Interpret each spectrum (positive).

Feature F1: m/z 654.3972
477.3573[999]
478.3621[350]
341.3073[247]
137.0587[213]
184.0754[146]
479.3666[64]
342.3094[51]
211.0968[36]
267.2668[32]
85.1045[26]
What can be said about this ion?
Formula candidates: C33H56N3O10+, score 0.08. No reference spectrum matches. Elutes at 7.5 min.

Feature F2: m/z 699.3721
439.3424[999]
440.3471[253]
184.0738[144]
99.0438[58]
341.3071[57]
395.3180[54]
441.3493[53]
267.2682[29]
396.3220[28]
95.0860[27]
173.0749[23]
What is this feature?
A weak lead: PI 23:1;O, C32H59O14P, [M+H]+. Elutes at 7.7 min.
Peaks: 439.3424: C26H47O5+ | 184.0738: C9H12O4+• | 99.0438: C5H7O2+

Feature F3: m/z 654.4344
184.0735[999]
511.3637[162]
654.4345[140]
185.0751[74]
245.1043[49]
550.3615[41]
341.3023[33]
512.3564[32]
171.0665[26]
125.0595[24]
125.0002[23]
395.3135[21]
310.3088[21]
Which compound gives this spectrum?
Tentative composition C32H65NO10P+. Elutes at 7.8 min.
Peaks: 654.4345: precursor | 511.3637: C29H51O7+ loss of C3H14NO3P | 184.0735: C5H15NO4P+

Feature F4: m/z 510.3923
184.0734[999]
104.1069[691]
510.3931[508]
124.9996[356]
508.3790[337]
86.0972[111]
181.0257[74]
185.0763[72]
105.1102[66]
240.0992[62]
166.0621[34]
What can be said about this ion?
C26H57NO6P+; most likely C26H56NO6P as [M+H]+. No structure assigned. Class: Glycerophospholipids. Elutes at 7.9 min.
Peaks: 510.3931: precursor | 240.0992: C8H19NO5P+ | 184.0734: C5H15NO4P+ | 181.0257: C5H10O5P+ | 124.9996: C2H6O4P+ | 104.1069: C5H14NO+ | 86.0972: C5H12N+

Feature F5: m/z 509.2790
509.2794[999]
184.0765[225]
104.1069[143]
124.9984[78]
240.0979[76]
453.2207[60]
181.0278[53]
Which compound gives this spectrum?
Small ions: 104.1069 C5H14NO+. Possible markers: 104.1069 (choline). Formula candidates: C25H41N4O5S+, score 0.12. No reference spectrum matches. Elutes at 8.0 min.

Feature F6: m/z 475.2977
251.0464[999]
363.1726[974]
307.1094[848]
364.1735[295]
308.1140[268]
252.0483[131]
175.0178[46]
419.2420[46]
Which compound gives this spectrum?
C28H44O4P+; most likely C28H43O4P as [M+H]+. No structure assigned. Class: Organic phosphoric acids and derivatives. Elutes at 8.2 min.
Peaks: 363.1726: C20H28O4P+ loss of C8H16 | 307.1094: C16H20O4P+ loss of C12H24 | 251.0464: C12H12O4P+
Structure candidates for C28H43O4P [M+H]+, most likely first: 0.30 bis(2,4-ditert-butylphenyl) hydrogen phosphate, CC(C)(C)c1ccc(OP(=O)(O)Oc2ccc(C(C)(C)C)cc2C(C)(C)C)c(C(C)(C)C)c1 | 0.07 bis(2,6-ditert-butylphenyl) hydrogen phosphate, CC(C)(C)c1cccc(C(C)(C)C)c1OP(=O)(O)Oc1c(C(C)(C)C)cccc1C(C)(C)C | 0.04 CC(C)(C)CC(C)(C)c1ccc(OP(=O)(O)Oc2ccc(C(C)(C)CC(C)(C)C)cc2)cc1 | 0.03 bis(3,5-ditert-butylphenyl) hydrogen phosphate, CC(C)(C)c1cc(OP(=O)(O)Oc2cc(C(C)(C)C)cc(C(C)(C)C)c2)cc(C(C)(C)C)c1 | 0.56 something else

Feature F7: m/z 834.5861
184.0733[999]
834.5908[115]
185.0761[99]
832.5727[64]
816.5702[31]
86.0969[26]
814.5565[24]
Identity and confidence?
Probably PC 36:2;O3, C44H84NO11P, as [M+H]+. Elutes at 8.3 min.
Peaks: 834.5908: precursor | 184.0733: C5H15NO4P+

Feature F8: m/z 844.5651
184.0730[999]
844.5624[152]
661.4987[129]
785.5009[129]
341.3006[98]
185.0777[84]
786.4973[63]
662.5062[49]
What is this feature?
No confident formula. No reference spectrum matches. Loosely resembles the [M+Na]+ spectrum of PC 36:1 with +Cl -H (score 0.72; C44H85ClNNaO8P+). Elutes at 8.6 min.

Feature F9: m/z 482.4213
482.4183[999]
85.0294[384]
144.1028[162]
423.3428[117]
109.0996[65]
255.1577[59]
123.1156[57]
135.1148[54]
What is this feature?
Ion formula C29H56NO4+; adduct and structure open. This scan alone may not settle the call. Elutes at 8.8 min.

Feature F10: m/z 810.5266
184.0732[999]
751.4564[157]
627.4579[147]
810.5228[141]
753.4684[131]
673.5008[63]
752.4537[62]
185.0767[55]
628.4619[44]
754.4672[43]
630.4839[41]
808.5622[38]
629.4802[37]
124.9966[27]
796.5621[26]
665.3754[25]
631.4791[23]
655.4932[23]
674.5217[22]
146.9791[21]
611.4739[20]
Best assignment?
Tentative composition C42H78NNaO10P+. This ion alone may not settle the call. Elutes at 9.3 min.
Peaks: 810.5228: precursor | 753.4684: C39H71NaO10P+ loss of C3H7N

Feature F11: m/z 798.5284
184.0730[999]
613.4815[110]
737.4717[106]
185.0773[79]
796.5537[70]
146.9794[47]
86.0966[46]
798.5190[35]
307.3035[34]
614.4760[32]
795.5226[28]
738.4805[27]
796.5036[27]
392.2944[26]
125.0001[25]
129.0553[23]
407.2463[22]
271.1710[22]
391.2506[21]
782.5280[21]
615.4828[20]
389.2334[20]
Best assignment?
Probably PS 37:4, C43H76NO10P, as [M+H]+. Elutes at 9.4 min.
Peaks: 798.5190: precursor | 737.4717: C41H70O9P+ loss of C2H7NO | 184.0730: C5H15NO4P+ | 86.0966: C5H12N+

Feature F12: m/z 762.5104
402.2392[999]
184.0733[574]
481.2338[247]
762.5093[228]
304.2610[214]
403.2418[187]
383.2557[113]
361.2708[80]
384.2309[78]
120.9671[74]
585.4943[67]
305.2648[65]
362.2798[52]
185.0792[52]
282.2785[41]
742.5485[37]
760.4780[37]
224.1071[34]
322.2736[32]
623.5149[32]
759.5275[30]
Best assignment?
Tentative composition C43H73NO8P+. This scan alone may not settle the call. Elutes at 9.8 min.
Peaks: 762.5093: precursor | 481.2338: C25H38O7P+ | 402.2392: C20H37NO5P+ | 383.2557: C18H40O6P+ | 282.2785: C18H36NO+ | 184.0733: C5H15NO4P+

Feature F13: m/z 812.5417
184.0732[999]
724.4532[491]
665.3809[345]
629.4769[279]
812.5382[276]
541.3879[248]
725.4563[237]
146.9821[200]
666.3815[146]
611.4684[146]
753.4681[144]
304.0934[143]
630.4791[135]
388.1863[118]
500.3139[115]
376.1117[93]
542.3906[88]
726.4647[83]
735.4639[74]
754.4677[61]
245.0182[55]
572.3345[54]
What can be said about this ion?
A weak lead: PC 36:5;O2, C44H78NO10P, [M+H]+. This scan alone may not settle the call. Elutes at 9.8 min.
Peaks: 812.5382: precursor | 754.4677: C40H69NO10P+ loss of C4H10 | 753.4681: C41H70O10P+ loss of C3H9N | 724.4532: C39H67NO9P+ loss of C5H12O | 611.4684: C39H63O5+ | 572.3345: C29H51NO8P+ | 500.3139: C26H47NO6P+ | 304.0934: C12H19NO6P+ | 184.0732: C5H15NO4P+

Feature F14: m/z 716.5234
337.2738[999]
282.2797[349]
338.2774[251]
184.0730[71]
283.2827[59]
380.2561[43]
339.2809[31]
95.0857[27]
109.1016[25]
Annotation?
[M+H]+ of C39H74NO8P; a weak lead is CCCCCC=CCC=CCCCCCCCC(=O)OCC(O)COP(=O)(O)OCCNC(=O)CCCCCCCCCCCCCCC or something close to it. Class: Glycerophospholipids. Elutes at 9.9 min.
Peaks: 380.2561: C18H39NO5P+ | 337.2738: C21H37O3+ | 282.2797: C18H36NO+ | 184.0730: C5H15NO4P+
Structure candidates for C39H74NO8P [M+H]+, most likely first: 0.63 CCCCCC=CCC=CCCCCCCCC(=O)OCC(O)COP(=O)(O)OCCNC(=O)CCCCCCCCCCCCCCC | 0.05 CCCCCC=CCC=CCCCCCCCC(=O)OC(CO)COP(=O)(O)OC(CN)C(=O)CCCCCCCCCCCCCCC | 0.32 something else

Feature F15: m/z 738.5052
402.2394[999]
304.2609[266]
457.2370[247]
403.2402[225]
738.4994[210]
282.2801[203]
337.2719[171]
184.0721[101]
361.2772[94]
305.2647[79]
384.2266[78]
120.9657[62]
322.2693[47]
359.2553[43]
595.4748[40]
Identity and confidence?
[M+Na]+ of C39H74NO8P; a weak lead is CCCCCC=CCC=CCCCCCCCC(=O)OCC(O)COP(=O)(O)OCCNC(=O)CCCCCCCCCCCCCCC or something close to it. Class: Glycerophospholipids. Elutes at 9.9 min.
Peaks: 738.4994: precursor | 457.2370: C23H38O7P+ | 384.2266: C18H36NNaO4P+ | 359.2553: C21H36NaO3+ | 304.2609: C18H35NNaO+ | 282.2801: C18H36NO+ | 184.0721: C9H12O4+•
Structure candidates for C39H74NO8P [M+Na]+, most likely first: 0.58 CCCCCC=CCC=CCCCCCCCC(=O)OCC(O)COP(=O)(O)OCCNC(=O)CCCCCCCCCCCCCCC | 0.05 CCCCCC=CCC=CCCCCCCCC(=O)OC(CO)COP(=O)(O)OC(CN)C(=O)CCCCCCCCCCCCCCC | 0.37 something else

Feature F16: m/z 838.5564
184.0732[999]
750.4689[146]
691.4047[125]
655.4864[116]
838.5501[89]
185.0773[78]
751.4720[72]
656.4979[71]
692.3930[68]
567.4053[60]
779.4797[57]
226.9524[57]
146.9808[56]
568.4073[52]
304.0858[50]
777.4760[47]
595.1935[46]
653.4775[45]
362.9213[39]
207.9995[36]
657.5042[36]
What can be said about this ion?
[M+H]+ of C46H80NO10P; a weak lead is CCCCCCCCC=CCC=CC=CC(O)CCCC(=O)OCC(COP(=O)([O-])OCC[N+](C)(C)C)OC(=O)CCCCCCCCc1oc(CCC)c(C)c1C or something close to it. Elutes at 9.9 min.
Peaks: 838.5501: precursor | 750.4689: C41H69NO9P+ loss of C5H12O | 655.4864: C41H68O4P+ loss of C5H13NO6 | 567.4053: C36H55O5+ | 184.0732: C5H15NO4P+

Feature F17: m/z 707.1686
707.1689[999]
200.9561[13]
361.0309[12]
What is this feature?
Reads as siloxane background ion. This scan alone may not settle the call. Elutes at 10.0 min.

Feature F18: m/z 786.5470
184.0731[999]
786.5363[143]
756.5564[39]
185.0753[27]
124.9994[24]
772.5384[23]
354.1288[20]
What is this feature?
Tentative composition C46H77NO7P+. This scan alone may not settle the call. Elutes at 10.0 min.
Peaks: 786.5363: precursor | 184.0731: C5H15NO4P+

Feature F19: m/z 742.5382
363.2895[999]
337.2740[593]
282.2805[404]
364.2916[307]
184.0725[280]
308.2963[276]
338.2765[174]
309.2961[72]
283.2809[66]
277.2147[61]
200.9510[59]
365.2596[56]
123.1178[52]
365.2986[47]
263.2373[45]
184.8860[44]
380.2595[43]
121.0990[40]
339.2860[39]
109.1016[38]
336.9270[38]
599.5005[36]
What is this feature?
C41H77NO8P+; most likely C41H76NO8P as [M+H]+. No structure assigned. Class: Glycerophospholipids. This scan alone may not settle the call. Elutes at 10.1 min.
Peaks: 380.2595: C25H34NO2+ | 363.2895: C23H39O3+ | 337.2740: C21H37O3+ | 308.2963: C20H38NO+ | 263.2373: C18H31O+ | 184.0725: C5H15NO4P+ | 123.1178: C9H15+

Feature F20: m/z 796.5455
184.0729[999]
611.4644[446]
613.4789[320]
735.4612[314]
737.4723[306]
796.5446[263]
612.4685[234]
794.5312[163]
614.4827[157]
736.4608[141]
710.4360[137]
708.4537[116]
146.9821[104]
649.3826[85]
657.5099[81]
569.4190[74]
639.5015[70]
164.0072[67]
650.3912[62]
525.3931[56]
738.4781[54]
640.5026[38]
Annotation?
Tentative composition C42H80NNaO9P+. Elutes at 10.1 min.
Peaks: 796.5446: precursor | 737.4723: C39H71NaO9P+ loss of C3H9N | 710.4360: C36H66NNaO9P+ loss of C6H14 | 708.4537: C37H68NNaO8P+ loss of C5H12O | 657.5099: C41H69O6+ loss of CH11NNaO3P | 612.4685: C39H65O3P+• | 146.9821: C2H5NaO4P+

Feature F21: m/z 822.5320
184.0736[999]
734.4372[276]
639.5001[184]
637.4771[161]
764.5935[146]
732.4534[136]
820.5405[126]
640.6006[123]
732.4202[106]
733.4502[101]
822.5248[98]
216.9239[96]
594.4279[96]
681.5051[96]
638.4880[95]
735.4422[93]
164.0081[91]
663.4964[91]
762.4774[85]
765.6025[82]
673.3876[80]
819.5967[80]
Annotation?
Tentative composition C45H77NO10P+. Elutes at 10.2 min.
Peaks: 822.5248: precursor | 734.4372: C40H65NO9P+ loss of C5H12O | 732.4534: C45H65O6P+• | 639.5001: C41H67O5+ loss of C4H10NO5P | 594.4279: C34H61NO5P+ | 184.0736: C5H15NO4P+

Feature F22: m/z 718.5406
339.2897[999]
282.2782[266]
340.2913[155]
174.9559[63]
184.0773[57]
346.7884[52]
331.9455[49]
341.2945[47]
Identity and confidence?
Tentative composition C39H77NO8P+. This scan alone may not settle the call. Elutes at 10.5 min.
Peaks: 339.2897: C21H39O3+ | 282.2782: C18H36NO+

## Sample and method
Source given for the study: food metagenome
Acquired on: maXis
Study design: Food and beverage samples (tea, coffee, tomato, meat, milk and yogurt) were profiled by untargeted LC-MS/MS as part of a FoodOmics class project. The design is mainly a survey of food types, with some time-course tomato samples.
Material: beef
Method: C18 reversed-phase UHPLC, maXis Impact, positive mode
Extract: ethanol
Dataset: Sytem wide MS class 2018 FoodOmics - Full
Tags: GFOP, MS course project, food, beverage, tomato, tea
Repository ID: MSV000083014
